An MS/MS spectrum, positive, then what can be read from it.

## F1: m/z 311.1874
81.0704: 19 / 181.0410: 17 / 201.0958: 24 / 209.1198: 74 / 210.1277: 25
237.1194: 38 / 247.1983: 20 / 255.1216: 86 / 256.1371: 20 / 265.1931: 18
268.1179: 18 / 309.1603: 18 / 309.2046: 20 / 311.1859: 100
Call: By mass alone: 81.0704 C6H9+. Retention time: 2.6 min.

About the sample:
Mass spectrometer: maXis
Sample metadata: run type: blank
Dataset: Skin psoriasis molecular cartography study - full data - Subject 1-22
Keywords: Skin, Psoriasis
Accession: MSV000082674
